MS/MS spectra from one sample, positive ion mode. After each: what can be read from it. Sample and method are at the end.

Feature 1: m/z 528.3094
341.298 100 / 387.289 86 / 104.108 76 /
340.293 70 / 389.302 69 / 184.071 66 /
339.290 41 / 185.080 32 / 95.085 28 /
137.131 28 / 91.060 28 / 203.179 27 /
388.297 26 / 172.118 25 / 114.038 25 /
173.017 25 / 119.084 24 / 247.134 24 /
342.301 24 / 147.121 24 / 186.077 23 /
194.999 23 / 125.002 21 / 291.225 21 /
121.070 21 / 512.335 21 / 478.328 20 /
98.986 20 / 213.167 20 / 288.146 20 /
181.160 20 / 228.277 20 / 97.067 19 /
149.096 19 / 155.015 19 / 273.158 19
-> Neutral losses: C2H8NO4P to 387.289. Low-mass fragments fit 172.118 C6H14N5O+, 149.096 C10H13O+. Observed at 388 s.

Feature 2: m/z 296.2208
107.050 100 <C7H7O+> / 97.063 19 / 219.177 19 /
139.029 12 / 184.072 12 / 125.095 12 <C8H13O+> /
221.099 11 / 124.997 11 / 173.016 10 /
119.086 10 <C9H11+> / 121.022 10 / 241.158 10 /
156.977 10 / 111.077 9 / 122.065 9 /
194.106 9 / 252.264 9 / 147.115 9 <C11H15+> /
173.068 9 / 245.113 9 / 108.048 9 /
121.061 9 / 149.057 8 / 229.109 8 /
109.063 8 / 181.037 8 / 167.118 8 /
287.087 8 / 171.076 8 / 229.082 8 /
105.067 8 / 167.080 8 / 227.113 8 /
239.054 8 / 253.104 8 / 109.092 7
-> Ion formula probably C17H30NO3+. Observed at 380 s.

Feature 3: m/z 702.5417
339.288 100 <C21H39O3+> / 365.134 26 / 341.289 20 /
215.142 20 <C15H19O+> / 563.551 18 / 437.197 18 /
313.266 17 / 438.300 17 / 450.758 15 /
288.289 15 <C17H38NO2+> / 476.190 15 / 360.182 14 <C21H29O3P+•> /
313.222 14 / 561.531 13 <C34H74O3P+> / 127.048 13 /
265.249 13 / 364.256 13 / 169.098 13 <C6H18O3P+> /
300.119 12 <C10H23NO7P+> / 399.251 12 / 564.947 12 /
226.081 12 / 237.217 12 / 311.258 12 <C19H35O3+> /
289.293 12 / 365.944 12 / 531.939 12 /
562.526 12 / 129.102 11 / 233.126 11 /
118.084 11 / 266.283 11 <C18H36N+> / 365.254 11 /
367.021 11 / 208.029 10 / 155.100 10
-> Ion formula probably C39H77NO7P+. Observed at 326 s.

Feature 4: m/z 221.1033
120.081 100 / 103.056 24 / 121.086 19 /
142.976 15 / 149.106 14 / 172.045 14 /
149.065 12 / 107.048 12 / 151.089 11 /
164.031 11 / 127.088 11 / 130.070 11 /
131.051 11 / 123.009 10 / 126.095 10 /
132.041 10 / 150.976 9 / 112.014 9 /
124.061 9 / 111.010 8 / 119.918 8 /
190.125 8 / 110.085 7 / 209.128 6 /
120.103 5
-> Low-mass fragments fit 149.106 C9H13N2+, 120.081 C8H10N+. Often a marker: 120.081 (phenylalanine immonium); isomers are possible. Observed at 237 s.

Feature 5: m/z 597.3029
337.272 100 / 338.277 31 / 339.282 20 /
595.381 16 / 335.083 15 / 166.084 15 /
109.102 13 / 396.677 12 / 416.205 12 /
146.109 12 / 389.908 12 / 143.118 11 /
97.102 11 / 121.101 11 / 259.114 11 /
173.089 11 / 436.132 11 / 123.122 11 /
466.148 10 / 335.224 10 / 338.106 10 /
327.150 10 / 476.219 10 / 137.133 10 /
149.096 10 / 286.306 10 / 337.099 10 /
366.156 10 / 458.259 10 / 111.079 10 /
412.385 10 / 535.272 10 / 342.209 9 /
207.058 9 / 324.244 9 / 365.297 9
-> Ion formula probably C27H50O12P+. A better scan would help confirm this. Observed at 366 s.

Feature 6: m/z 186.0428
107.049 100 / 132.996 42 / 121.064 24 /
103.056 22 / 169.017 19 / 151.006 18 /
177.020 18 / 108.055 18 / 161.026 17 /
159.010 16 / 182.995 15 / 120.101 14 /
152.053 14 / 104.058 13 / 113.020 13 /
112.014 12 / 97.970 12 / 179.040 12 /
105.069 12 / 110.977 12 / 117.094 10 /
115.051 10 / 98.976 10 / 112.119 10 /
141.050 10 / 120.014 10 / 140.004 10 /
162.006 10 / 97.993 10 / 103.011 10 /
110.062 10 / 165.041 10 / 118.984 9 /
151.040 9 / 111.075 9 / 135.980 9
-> Neutral losses: NH3 to 169.017, H2O + NH3 to 151.006. Low-mass fragments fit 107.049 C7H7O+. Observed at 198 s.

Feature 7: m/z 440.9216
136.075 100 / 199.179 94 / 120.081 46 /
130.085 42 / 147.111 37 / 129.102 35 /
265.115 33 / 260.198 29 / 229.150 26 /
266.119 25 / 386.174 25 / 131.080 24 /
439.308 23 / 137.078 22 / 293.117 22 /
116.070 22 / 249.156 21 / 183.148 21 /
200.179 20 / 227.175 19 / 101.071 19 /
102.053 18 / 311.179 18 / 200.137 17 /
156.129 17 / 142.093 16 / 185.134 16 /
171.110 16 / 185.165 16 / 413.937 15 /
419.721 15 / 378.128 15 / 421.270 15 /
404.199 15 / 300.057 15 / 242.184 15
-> Low-mass fragments fit 147.111 C6H15N2O2+, 120.081 C8H10N+, 116.070 C5H10NO2+, 101.071 C4H9N2O+. Often a marker: 120.081 (phenylalanine immonium); isomers are possible. Observed at 231 s.

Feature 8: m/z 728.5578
339.290 100 <C21H39O3+> / 337.274 71 <C21H37O3+> / 184.071 67 /
392.294 44 <C27H38NO+> / 340.291 38 / 338.271 21 /
589.547 21 / 587.551 16 <C36H76O3P+> / 390.281 15 /
97.069 15 / 161.134 14 / 283.261 13 <C18H35O2+> /
104.107 13 <C5H14NO+> / 217.141 13 <C11H21O4+> / 138.065 13 /
265.255 13 / 363.282 13 / 366.130 13 /
454.287 12 / 588.540 12 / 501.242 12 /
149.135 12 / 466.329 12 <C23H49NO6P+> / 609.695 12 /
122.107 12 / 207.207 12 / 627.289 12 /
325.309 11 <C21H41O2+> / 480.302 11 / 187.078 11 /
393.311 11 / 431.764 11 / 242.144 11 /
462.294 11 <C23H45NO6P+> / 97.102 11 / 150.137 11
-> Ion formula probably C41H79NO7P+. Likely class: Glycerophospholipids. Observed at 393 s.

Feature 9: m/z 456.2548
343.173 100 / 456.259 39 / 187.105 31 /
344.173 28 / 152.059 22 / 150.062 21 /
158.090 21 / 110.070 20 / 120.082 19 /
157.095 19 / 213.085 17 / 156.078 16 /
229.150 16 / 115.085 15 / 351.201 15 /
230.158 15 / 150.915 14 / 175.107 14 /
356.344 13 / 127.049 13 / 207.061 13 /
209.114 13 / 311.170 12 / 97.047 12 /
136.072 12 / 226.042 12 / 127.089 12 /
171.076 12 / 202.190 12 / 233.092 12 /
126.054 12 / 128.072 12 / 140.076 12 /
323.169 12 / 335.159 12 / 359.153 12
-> Low-mass fragments fit 127.049 C5H7N2O2+, 115.085 C5H11N2O+, 110.070 C5H8N3+. Often a marker: 110.070 (histidine immonium); isomers are possible. Observed at 190 s.

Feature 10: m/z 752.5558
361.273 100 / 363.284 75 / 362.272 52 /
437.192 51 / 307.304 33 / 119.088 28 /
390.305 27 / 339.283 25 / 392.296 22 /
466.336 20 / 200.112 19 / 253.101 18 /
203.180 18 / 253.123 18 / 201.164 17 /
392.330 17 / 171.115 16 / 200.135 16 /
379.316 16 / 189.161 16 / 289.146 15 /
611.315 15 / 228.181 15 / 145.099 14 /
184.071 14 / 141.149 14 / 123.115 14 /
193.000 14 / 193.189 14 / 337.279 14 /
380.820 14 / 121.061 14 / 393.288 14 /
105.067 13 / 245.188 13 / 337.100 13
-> Ion formula probably C43H79NO7P+. Observed at 329 s.

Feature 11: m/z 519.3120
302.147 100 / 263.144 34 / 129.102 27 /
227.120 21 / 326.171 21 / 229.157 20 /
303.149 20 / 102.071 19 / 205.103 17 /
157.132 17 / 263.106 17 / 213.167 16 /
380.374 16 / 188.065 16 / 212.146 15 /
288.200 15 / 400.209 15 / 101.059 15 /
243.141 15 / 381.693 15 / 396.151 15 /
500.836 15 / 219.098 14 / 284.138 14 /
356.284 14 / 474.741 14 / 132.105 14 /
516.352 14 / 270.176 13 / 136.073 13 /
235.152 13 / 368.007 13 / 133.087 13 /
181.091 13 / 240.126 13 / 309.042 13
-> Unassigned. Observed at 267 s.

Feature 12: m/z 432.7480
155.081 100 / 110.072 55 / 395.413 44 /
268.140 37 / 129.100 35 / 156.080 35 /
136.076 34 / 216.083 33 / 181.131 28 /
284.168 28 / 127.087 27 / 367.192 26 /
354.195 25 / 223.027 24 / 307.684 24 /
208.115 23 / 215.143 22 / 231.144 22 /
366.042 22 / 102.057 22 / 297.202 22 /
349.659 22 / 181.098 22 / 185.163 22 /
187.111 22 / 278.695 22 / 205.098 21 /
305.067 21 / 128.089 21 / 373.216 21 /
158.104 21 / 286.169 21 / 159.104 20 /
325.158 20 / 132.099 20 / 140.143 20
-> Low-mass fragments fit 156.080 C11H10N+, 140.143 C9H18N+, 136.076 C8H10NO+, 127.087 C6H11N2O+. Often a marker: 136.076 (tyrosine immonium); isomers are possible. Observed at 193 s.

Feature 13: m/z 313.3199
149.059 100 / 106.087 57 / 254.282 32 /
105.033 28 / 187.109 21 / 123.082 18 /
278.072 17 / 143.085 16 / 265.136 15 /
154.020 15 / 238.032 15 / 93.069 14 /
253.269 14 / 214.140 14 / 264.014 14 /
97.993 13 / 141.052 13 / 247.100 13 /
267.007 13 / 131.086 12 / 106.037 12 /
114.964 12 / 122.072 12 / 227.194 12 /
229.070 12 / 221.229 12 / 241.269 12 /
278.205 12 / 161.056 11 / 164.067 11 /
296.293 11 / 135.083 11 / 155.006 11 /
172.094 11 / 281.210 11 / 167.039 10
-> Neutral losses: NH3 to 296.293. Low-mass fragments fit 106.087 C4H12NO2+. Observed at 363 s.

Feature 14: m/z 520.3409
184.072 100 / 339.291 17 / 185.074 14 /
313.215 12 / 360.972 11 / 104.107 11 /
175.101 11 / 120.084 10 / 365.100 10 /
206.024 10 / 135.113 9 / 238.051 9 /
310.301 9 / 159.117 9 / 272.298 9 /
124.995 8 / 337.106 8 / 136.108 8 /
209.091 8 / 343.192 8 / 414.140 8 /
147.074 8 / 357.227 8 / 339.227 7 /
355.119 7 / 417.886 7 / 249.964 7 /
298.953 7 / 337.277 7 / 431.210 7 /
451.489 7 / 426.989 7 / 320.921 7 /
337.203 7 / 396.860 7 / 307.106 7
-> Low-mass fragments fit 159.117 C12H15+, 104.107 C5H14NO+. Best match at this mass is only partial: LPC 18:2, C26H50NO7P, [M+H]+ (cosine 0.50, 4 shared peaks). Observed at 314 s.

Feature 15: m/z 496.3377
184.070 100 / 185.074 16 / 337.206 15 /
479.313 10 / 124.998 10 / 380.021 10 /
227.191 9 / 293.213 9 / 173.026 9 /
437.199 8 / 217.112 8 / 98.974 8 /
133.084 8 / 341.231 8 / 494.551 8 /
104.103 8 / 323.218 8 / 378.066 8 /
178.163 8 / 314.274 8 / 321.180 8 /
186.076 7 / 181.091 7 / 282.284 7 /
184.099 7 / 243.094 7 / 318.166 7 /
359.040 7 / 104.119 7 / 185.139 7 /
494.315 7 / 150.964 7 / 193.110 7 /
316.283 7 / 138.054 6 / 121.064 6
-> Composition C24H51NO7P+; not identified further. Observed at 344 s.

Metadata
Organism or sample type: Homo sapiens
Mass spectrometer: maXis
Study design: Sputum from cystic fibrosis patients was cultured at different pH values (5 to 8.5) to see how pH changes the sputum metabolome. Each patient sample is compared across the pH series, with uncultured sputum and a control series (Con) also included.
Material: cystic fibrosis sputum
Clinical group: cystic fibrosis
Treatment: culture in medium at set pH
Dose: pH 5.5
Data set: WinCF pH Experiment Dec 2015
Tags: Cystic Fibrosis
MassIVE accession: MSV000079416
